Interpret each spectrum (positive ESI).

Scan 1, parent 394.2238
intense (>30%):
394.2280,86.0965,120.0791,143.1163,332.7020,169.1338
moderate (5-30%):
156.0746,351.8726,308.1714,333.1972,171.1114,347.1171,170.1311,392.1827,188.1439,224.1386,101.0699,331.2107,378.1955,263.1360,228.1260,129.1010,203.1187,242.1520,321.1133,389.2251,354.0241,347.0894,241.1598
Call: By mass alone: 101.0699 C4H9N2O+, 86.0965 C5H12N+. Eluted at 263 s.

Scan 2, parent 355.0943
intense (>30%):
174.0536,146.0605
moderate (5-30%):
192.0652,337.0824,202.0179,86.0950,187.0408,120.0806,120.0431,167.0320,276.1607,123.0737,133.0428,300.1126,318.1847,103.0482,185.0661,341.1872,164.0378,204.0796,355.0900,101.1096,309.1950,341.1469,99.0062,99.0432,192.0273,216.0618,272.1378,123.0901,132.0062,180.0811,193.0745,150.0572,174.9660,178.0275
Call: Precursor loses H2O to 337.0824. By mass alone: 123.0901 C7H11N2+, 120.0806 C8H10N+, 99.0062 C4H3O3+, 86.0950 C5H12N+. Eluted at 273 s.

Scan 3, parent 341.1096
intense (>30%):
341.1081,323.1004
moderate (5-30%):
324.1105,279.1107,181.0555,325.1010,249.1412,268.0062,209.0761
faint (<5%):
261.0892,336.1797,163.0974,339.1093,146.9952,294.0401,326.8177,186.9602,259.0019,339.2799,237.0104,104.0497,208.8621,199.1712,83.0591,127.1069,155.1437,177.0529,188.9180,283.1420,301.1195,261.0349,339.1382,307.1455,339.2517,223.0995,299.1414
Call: Composition C16H18N2NaO5+; not identified further. Another ion of the same compound would help confirm this. Eluted at 284 s.

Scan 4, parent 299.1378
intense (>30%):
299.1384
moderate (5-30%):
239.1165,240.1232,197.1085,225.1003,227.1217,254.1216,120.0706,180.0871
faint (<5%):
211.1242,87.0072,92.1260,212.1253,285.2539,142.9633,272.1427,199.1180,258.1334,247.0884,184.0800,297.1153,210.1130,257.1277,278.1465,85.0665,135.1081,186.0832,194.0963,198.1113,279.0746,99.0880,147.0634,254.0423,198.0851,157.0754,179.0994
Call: Ion formula probably C17H19N2O3+. Eluted at 280 s.

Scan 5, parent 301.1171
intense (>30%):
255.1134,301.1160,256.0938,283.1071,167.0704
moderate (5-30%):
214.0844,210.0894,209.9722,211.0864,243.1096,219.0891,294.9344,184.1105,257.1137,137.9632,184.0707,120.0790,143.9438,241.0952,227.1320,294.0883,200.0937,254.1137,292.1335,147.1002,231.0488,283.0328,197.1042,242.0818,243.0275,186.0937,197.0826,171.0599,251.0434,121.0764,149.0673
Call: Ion formula probably C16H17N2O4+. Eluted at 284 s.

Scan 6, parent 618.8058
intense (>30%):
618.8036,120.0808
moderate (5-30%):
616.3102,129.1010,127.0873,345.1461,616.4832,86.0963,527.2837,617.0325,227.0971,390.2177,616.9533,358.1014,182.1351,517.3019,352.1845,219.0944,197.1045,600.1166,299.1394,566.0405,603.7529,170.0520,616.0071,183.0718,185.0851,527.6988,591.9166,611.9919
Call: By mass alone: 120.0808 C8H10N+, 86.0963 C5H12N+. Eluted at 273 s.

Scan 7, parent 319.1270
intense (>30%):
302.1040,255.1114 [C15H15N2O2+ (CH2O2 + H2O lost)],301.1167 [C16H17N2O4+ (H2O lost)],256.0954 [C15H14NO3+ (CH5NO2 lost)]
moderate (5-30%):
303.1010,283.1039,227.1164 [C14H15N2O+ (C2H4O4 lost)],228.1001 [C14H14NO2+ (C2H5NO3 lost)],199.1212 [C13H15N2+ (C3H4O5 lost)],241.0940 [C11H15NO5+•],238.0848 [C15H12NO2+ (CH7NO3 lost)],212.1044,162.0465,213.1014 [C13H13N2O+ (C3H6O4 lost)],240.0910,211.0815,266.0848,242.0937,285.0933,167.0772,268.0829,184.1009,301.0614,197.0802 [C10H13O4+ (C6H6N2O lost)],199.0829,187.0929,209.0688 [C13H9N2O+ (C3H10O4 lost)],186.0958
faint (<5%):
158.0998,165.0476,284.1056,194.0806 [C10H12NO3+ (C6H7NO2 lost)],214.0809,210.0931,216.0169,257.1219
Call: C16H19N2O5+; most likely C16H18N2O5 as [M+H]+. No structure assigned. Eluted at 284 s.
Structure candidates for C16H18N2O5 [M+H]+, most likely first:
  16% C=CC1=C(C)C(=O)NC1=CC1(O)NC(=O)C(CCC(=O)O)=C1C
  15% C=CC1=C(C)C(=O)NC1(O)C=C1NC(=O)C(CCC(=O)O)=C1C
  12% C=CC1=C(C)C(O)(C=C2NC(=O)C(CCC(=O)O)=C2C)NC1=O
  12% C=CC1=C(C)C(=CC2(O)NC(=O)C(CCC(=O)O)=C2C)NC1=O
  45% other

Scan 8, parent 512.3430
intense (>30%):
397.2820,284.1965,86.0966 [C5H12N+]
moderate (5-30%):
171.1116 [C8H15N2O2+],143.1182,512.3470 [C25H46N5O6+ precursor],285.1953,510.3271,229.1423,398.2724 [C19H36N5O4+ (C6H10O2 lost)],428.1873,211.1429 [C11H19N2O2+],116.0709,136.0481,172.1170,183.1512,202.1248,395.2710,493.2361,140.0746,369.2784,441.7015,217.1410,367.0311,291.6884,144.1202,306.1681 [C17H24NO4+],443.2437,84.0811 [C5H10N+],199.1804 [C11H23N2O+],219.0690,343.2529,171.0906 [C11H11N2+],426.8968,497.2264,130.1008
Call: Ion formula probably C25H46N5O6+. Eluted at 283 s.

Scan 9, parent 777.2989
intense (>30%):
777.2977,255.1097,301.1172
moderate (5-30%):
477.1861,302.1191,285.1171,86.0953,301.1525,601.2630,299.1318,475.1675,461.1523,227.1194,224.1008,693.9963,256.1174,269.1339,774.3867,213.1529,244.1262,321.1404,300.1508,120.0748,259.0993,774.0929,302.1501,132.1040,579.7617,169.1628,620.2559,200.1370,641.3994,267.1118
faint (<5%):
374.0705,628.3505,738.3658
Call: Precursor loses C6H8O6 to 601.2630. By mass alone: 86.0953 C5H12N+. Eluted at 281 s.

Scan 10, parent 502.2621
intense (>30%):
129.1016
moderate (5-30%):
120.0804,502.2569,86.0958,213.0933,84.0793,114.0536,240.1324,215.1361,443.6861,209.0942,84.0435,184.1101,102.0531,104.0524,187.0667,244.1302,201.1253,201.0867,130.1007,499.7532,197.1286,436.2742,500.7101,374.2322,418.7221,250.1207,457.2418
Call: By mass alone: 120.0804 C8H10N+, 114.0536 C5H8NO2+, 86.0958 C5H12N+, 84.0793 C5H10N+, 84.0435 C4H6NO+. Eluted at 267 s.

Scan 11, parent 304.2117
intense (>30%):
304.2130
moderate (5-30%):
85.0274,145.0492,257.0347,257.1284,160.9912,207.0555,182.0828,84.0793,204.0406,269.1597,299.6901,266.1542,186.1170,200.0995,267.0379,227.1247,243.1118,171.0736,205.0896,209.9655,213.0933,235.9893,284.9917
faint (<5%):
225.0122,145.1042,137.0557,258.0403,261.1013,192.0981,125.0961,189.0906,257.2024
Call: By mass alone: 125.0961 C8H13O+, 85.0274 C4H5O2+, 84.0793 C5H10N+. Eluted at 263 s.

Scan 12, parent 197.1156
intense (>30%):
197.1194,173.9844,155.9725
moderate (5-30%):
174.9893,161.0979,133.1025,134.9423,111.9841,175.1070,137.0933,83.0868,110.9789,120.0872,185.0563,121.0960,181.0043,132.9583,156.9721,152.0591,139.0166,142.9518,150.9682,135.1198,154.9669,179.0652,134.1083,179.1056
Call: Precursor loses C2H4O2 to 137.0933. Eluted at 267 s.

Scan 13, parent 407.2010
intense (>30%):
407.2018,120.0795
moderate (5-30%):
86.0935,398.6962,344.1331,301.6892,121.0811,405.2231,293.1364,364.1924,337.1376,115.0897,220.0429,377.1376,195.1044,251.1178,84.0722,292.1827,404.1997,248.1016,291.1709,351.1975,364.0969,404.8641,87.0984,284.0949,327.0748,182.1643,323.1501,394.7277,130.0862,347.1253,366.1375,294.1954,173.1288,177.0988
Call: Precursor loses HNCO to 364.1924. By mass alone: 130.0862 C6H12NO2+, 120.0795 C8H10N+. Eluted at 275 s.

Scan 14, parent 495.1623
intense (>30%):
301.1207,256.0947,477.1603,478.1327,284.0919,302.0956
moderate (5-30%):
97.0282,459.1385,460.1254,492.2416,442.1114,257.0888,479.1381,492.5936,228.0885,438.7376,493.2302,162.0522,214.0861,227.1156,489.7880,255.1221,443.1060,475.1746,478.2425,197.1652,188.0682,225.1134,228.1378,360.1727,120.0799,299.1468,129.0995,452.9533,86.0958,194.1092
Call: Precursor loses NH3 to 478.1327, H2O + NH3 to 460.1254, 2 H2O to 459.1385. By mass alone: 120.0799 C8H10N+, 97.0282 C5H5O2+, 86.0958 C5H12N+. Eluted at 277 s.

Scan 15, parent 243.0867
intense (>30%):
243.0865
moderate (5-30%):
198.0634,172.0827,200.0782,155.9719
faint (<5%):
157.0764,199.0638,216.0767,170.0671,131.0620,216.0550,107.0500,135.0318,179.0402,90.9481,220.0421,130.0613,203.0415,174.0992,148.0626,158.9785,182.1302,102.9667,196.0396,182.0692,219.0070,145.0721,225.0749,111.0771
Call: Composition C12H11N4O2+; not identified further. Eluted at 281 s.

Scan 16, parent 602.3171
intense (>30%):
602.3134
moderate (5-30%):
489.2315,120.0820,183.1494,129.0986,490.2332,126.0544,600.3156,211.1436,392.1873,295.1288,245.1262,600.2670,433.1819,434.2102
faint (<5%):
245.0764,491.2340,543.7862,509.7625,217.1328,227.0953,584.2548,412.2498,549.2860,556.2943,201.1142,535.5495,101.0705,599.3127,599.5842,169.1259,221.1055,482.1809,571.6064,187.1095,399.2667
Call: Ion formula probably C30H44N5O8+. Eluted at 269 s.

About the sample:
Sample origin: Mus musculus
Mass spectrometer: Bruker impact HD (Q-TOF)
Preparation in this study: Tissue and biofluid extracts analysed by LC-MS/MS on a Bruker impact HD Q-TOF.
Sample: time: embryonic day 17.5
Study: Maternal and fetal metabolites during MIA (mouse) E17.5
Keywords: Microbiome, pregnancy, fetomaternal
